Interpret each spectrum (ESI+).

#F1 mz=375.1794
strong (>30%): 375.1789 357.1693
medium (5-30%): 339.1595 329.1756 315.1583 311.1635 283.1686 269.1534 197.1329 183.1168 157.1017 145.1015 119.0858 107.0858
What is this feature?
Small ions: 119.0858 C9H11+, 107.0858 C8H11+. Retention time: 417 s.

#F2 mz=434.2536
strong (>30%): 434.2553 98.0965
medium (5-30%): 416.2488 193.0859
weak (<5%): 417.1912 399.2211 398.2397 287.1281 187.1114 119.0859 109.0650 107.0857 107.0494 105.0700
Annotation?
Small ions: 98.0965 C6H12N+. Retention time: 418 s.

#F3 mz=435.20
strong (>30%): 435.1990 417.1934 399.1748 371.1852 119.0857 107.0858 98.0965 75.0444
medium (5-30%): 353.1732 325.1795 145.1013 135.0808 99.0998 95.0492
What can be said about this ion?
Small ions: 135.0808 C9H11O+, 119.0857 C9H11+, 107.0858 C8H11+, 98.0965 C6H12N+, 95.0492 C6H7O+, 75.0444 C3H7O2+. Retention time: 418 s.

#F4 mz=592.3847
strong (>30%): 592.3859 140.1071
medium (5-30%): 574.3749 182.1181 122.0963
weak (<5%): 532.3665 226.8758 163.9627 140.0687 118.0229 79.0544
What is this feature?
Small ions: 140.1071 C8H14NO+, 122.0963 C8H12N+. Retention time: 418 s.

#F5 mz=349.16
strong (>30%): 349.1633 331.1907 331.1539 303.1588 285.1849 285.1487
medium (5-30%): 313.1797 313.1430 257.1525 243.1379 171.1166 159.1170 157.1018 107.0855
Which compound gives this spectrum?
Probably not a sample metabolite as such: calcium adduct ion, CaC14H31NO4S+. Retention time: 418 s.

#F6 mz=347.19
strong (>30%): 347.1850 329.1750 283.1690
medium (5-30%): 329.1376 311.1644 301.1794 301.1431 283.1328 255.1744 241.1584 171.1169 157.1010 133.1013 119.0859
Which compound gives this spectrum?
Small ions: 171.1169 C13H15+, 133.1013 C10H13+, 119.0859 C9H11+. Retention time: 419 s.

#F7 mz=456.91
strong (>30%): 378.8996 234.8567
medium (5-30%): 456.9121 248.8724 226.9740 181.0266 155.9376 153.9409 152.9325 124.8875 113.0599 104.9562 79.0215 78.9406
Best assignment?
Reads as inorganic or metal-containing ion. Retention time: 419 s.

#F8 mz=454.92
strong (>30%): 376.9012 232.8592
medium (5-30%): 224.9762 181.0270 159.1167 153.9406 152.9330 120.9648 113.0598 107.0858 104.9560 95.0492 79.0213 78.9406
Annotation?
Small ions: 159.1167 C12H15+, 113.0598 C6H9O2+, 107.0858 C8H11+, 95.0492 C6H7O+. Retention time: 420 s.

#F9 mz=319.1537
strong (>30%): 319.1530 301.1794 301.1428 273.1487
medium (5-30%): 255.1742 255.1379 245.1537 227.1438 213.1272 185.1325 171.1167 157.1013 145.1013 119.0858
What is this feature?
Small ions: 171.1167 C13H15+, 119.0858 C9H11+. Retention time: 420 s.

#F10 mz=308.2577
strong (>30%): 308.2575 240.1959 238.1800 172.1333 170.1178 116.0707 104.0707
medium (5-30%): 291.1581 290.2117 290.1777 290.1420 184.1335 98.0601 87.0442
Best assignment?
Small ions: 172.1333 C9H18NO2+, 170.1178 C9H16NO2+, 116.0707 C5H10NO2+, 104.0707 C4H10NO2+, 98.0601 C5H8NO+, 87.0442 C4H7O2+. Retention time: 420 s.

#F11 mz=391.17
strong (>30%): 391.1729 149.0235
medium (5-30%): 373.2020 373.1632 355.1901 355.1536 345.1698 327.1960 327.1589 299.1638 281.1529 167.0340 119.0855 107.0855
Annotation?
Probably not a sample metabolite as such: calcium adduct ion, CaC16H33NO5S+. Retention time: 420 s.

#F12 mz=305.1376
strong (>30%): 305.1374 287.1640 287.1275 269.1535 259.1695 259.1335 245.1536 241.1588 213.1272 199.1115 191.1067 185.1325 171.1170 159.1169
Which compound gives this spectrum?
Small ions: 171.1170 C13H15+, 159.1169 C12H15+. Retention time: 423 s.

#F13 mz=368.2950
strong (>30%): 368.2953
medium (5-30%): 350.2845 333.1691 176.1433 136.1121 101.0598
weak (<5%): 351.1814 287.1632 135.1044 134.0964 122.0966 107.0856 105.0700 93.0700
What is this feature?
Small ions: 136.1121 C9H14N+, 134.0964 C9H12N+, 122.0966 C8H12N+, 107.0856 C8H11+, 105.0700 C8H9+, 101.0598 C5H9O2+, 93.0700 C7H9+. Retention time: 424 s.

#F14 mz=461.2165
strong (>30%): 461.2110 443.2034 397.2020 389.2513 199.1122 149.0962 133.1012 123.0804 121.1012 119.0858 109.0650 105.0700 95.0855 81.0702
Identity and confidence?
Small ions: 149.0962 C10H13O+, 133.1012 C10H13+, 123.0804 C8H11O+, 121.1012 C9H13+, 119.0858 C9H11+, 109.0650 C7H9O+, 105.0700 C8H9+, 95.0855 C7H11+, 81.0702 C6H9+. Retention time: 427 s.

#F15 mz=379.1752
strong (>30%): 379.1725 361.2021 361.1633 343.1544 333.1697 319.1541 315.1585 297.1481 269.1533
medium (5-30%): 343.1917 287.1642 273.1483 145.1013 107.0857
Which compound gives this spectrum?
Small ions: 107.0857 C8H11+. Retention time: 428 s.

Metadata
Source given for the study: environmental samples
MS platform: Q Exactive
Sample metadata: material: seawater dissolved organic matter; method: C18 reverse phase, positive ESI, Q Exactive; extract: PPL solid-phase extraction, methanol elution
Title: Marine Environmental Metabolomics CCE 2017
